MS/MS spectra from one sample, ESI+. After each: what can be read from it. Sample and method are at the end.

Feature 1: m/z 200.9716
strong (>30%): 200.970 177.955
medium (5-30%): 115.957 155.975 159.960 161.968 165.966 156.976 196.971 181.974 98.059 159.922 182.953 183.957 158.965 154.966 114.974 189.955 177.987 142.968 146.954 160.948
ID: Tentative composition C9H3ClNaO2+. This scan alone may not settle the call. Some main peaks are unassigned, so the spectrum may be mixed. RT = 14.7 min

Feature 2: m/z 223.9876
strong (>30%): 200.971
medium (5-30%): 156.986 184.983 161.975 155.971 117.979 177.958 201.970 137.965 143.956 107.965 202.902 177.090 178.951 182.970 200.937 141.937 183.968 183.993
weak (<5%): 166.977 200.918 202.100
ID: Likely inorganic or metal-containing ion. RT = 14.7 min

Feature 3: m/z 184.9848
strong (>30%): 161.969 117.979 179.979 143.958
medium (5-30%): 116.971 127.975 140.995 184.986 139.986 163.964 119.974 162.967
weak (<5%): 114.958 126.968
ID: Likely inorganic or metal-containing ion. RT = 14.8 min

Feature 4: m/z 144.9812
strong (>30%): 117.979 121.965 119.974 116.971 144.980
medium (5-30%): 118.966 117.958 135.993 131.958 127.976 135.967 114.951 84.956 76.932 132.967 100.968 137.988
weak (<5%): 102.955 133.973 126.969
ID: Likely inorganic or metal-containing ion. RT = 14.8 min

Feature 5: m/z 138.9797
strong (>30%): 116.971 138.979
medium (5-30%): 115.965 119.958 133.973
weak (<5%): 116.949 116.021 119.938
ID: Likely inorganic or metal-containing ion. This scan alone may not settle the call. RT = 14.8 min

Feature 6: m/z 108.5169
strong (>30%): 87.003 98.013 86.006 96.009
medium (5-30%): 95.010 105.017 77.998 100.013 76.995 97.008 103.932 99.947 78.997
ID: No confident formula. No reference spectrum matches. RT = 14.8 min

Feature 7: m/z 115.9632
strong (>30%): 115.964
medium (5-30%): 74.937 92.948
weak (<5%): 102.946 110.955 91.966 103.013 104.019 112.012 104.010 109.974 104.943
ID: Likely inorganic or metal-containing ion. RT = 14.8 min

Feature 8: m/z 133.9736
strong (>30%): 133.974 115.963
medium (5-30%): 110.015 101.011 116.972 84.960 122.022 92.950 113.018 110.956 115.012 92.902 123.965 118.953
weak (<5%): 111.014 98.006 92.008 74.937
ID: Likely inorganic or metal-containing ion. RT = 14.8 min

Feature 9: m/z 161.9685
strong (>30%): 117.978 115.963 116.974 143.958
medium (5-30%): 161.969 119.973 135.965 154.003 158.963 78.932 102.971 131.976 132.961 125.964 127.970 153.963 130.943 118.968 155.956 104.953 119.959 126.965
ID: Likely inorganic or metal-containing ion. RT = 14.8 min

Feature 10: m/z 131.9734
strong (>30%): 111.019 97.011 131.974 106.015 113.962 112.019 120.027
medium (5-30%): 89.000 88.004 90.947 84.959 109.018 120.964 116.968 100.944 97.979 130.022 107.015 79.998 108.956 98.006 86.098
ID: Likely iron adduct ion: FeC2H6NO2+. This scan alone may not settle the call. RT = 14.8 min

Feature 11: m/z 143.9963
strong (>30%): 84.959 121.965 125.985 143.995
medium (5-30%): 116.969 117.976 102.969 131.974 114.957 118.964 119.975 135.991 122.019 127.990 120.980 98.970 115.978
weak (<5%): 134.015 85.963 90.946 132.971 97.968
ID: Likely inorganic or metal-containing ion. RT = 14.8 min

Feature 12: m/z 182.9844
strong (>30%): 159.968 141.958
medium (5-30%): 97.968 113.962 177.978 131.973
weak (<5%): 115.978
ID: Likely inorganic or metal-containing ion. RT = 14.9 min

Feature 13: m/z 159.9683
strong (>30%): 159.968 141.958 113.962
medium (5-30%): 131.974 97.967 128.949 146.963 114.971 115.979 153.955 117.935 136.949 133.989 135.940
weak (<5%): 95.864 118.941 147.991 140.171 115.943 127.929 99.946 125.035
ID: Likely inorganic or metal-containing ion. RT = 14.9 min

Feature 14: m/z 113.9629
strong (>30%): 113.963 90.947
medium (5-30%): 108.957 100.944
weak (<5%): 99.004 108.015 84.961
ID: Likely inorganic or metal-containing ion. RT = 14.9 min

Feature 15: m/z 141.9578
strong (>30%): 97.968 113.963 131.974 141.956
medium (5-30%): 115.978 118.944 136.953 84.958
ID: Likely inorganic or metal-containing ion. RT = 14.9 min

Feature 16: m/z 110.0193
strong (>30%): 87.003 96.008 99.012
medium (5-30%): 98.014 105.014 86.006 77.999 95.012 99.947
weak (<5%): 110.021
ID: Likely magnesium adduct ion: MgC2H7O2Na+. RT = 14.9 min

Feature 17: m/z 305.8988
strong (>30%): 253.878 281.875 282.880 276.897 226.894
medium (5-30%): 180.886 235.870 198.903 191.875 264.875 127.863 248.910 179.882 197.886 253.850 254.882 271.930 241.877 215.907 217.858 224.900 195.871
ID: Likely inorganic or metal-containing ion. RT = 14.9 min

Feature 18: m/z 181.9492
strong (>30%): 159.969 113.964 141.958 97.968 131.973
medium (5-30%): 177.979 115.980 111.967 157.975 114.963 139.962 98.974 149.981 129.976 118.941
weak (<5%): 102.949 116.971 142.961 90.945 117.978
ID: Likely inorganic or metal-containing ion. RT = 15.0 min

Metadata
Sample origin: Mus musculus
Mass spectrometer: maXis
Study: CalTech murine model autism study
